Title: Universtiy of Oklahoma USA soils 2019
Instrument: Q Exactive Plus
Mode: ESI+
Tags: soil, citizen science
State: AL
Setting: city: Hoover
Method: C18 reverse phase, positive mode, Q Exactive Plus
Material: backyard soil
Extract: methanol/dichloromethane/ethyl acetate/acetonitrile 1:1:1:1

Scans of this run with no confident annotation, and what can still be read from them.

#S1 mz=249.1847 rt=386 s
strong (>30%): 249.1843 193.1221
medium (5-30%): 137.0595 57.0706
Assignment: [M+H]+ of C16H24O2, probably 3',5'-Bis(tert-butyl)-4'-hydroxyacetophenone, CC(=O)c1cc(C(C)(C)C)c(O)c(C(C)(C)C)c1. (p = 0.76).
Fragment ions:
m/z 249.1843 precursor
m/z 193.1221 C12H17O2+ (piece *c1cc(C(C)=O)cc(C(C)(C)C)c1O)
m/z 137.0595 C8H9O2+
m/z 57.0706 C4H9+ (piece *C(C)(C)C)
Ranked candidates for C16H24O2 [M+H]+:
3',5'-Bis(tert-butyl)-4'-hydroxyacetophenone, CC(=O)c1cc(C(C)(C)C)c(O)c(C(C)(C)C)c1: 0.76
1-(3,5-ditert-butyl-2-hydroxyphenyl)ethanone, CC(=O)c1cc(C(C)(C)C)cc(C(C)(C)C)c1O: 0.03
7-tert-butyl-2,2,8-trimethyl-3,4-dihydrochromen-6-ol, Cc1c2c(cc(O)c1C(C)(C)C)CCC(C)(C)O2: 0.03
other: 0.18

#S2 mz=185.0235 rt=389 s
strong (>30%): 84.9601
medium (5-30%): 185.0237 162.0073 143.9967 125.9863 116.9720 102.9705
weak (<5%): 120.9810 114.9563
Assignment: Probably not a sample metabolite as such: calcium adduct ion, CaC5H9N2O3+. (p = 0.93)

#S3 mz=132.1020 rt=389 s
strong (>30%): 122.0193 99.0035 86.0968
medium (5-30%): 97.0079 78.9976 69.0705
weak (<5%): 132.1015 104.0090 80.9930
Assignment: Likely formula C6H13NO2 ([M+H]+, ion C6H14NO2+). Some main peaks are unassigned, so the spectrum may be mixed.

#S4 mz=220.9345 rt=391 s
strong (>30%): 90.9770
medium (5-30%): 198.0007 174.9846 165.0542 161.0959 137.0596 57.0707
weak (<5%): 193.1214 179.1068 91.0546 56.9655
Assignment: Likely inorganic or metal-containing ion. This scan alone may not settle the call. (p = 0.78)

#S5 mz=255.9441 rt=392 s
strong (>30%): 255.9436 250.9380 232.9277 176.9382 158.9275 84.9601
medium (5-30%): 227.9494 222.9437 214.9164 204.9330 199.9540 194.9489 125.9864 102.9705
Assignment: Likely inorganic or metal-containing ion. (p = 0.80)

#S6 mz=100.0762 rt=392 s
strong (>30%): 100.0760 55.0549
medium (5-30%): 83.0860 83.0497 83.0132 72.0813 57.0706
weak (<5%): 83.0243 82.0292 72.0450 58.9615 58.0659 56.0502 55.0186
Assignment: Likely formula C5H9NO ([M+H]+, ion C5H10NO+). (p = 0.72).
Fragment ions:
m/z 100.0760 precursor
m/z 83.0497 C5H7O+
m/z 72.0813 C4H10N+
m/z 72.0450 C3H6NO+
m/z 58.0659 C3H8N+
m/z 57.0706 C4H9+
m/z 56.0502 C3H6N+
m/z 55.0549 C4H7+
m/z 55.0186 C3H3O+

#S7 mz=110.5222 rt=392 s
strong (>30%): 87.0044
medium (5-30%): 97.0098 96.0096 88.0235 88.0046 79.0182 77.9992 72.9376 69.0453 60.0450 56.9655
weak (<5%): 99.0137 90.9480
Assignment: No formula scored well. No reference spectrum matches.

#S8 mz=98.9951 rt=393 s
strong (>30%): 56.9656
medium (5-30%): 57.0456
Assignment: Likely inorganic or metal-containing ion. This scan alone may not settle the call. (p = 0.78)

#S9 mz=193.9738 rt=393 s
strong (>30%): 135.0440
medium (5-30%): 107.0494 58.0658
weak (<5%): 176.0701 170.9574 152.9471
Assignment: No formula scored well. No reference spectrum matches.

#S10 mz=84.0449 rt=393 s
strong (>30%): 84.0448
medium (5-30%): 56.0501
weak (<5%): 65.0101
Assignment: Likely formula C4H5NO ([M+H]+, ion C4H6NO+). This scan alone may not settle the call. (p = 0.79).
Fragment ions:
m/z 84.0448 precursor
m/z 56.0501 C3H6N+

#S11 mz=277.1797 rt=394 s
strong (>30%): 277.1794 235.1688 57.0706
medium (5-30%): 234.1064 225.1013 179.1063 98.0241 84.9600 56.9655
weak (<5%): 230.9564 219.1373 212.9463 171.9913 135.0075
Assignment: Likely formula C17H24O3 ([M+H]+, ion C17H25O3+). (p = 0.78).
Fragment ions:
m/z 277.1794 precursor
m/z 235.1688 C15H23O2+
m/z 219.1373 C14H19O2+
m/z 179.1063 C11H15O2+
m/z 57.0706 C4H9+
Ranked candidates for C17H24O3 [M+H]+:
(2,6-ditert-butyl-4-formylphenyl) acetate, CC(=O)Oc1c(C(C)(C)C)cc(C=O)cc1C(C)(C)C: 0.38
(2,4-ditert-butyl-6-formylphenyl) acetate, CC(=O)Oc1c(C=O)cc(C(C)(C)C)cc1C(C)(C)C: 0.05
(3,6-ditert-butyl-2-formylphenyl) acetate, CC(=O)Oc1c(C(C)(C)C)ccc(C(C)(C)C)c1C=O: 0.03
CC(=O)OC=C1C=C(C(C)(C)C)C(=O)C(C(C)(C)C)=C1: 0.03
other: 0.51

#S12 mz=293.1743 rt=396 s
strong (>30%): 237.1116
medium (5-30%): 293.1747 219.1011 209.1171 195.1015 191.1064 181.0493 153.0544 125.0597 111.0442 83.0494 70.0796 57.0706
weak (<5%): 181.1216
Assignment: Likely formula C17H24O4 ([M+H]+, ion C17H25O4+). (p = 0.82).
Fragment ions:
m/z 293.1747 precursor
m/z 237.1116 C13H17O4+
m/z 219.1011 C13H15O3+
m/z 209.1171 C12H17O3+
m/z 195.1015 C11H15O3+
m/z 191.1064 C12H15O2+
m/z 181.0493 C9H9O4+
m/z 153.0544 C8H9O3+
m/z 125.0597 C7H9O2+
m/z 111.0442 C6H7O2+
m/z 83.0494 C5H7O+
m/z 57.0706 C4H9+

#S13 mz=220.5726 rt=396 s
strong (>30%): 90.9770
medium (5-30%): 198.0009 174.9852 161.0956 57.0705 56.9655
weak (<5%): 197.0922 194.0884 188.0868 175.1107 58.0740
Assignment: Likely inorganic or metal-containing ion. (p = 0.80)

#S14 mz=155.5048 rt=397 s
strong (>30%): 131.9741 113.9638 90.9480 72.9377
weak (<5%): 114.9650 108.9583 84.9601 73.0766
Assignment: Likely inorganic or metal-containing ion. (p = 0.80)

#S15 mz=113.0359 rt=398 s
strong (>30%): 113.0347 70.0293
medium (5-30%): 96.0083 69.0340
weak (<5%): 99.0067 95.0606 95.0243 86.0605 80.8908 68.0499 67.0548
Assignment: Tentatively Uracil, O=c1cc[nH]c(=O)[nH]1 (C4H4N2O2, [M+H]+). (p = 0.52).
Fragment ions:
m/z 113.0347 precursor
m/z 96.0083 C4H2NO2+
m/z 95.0243 C4H3N2O+
m/z 70.0293 C3H4NO+
Ranked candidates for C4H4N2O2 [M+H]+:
Uracil, O=c1cc[nH]c(=O)[nH]1: 0.52
other: 0.48
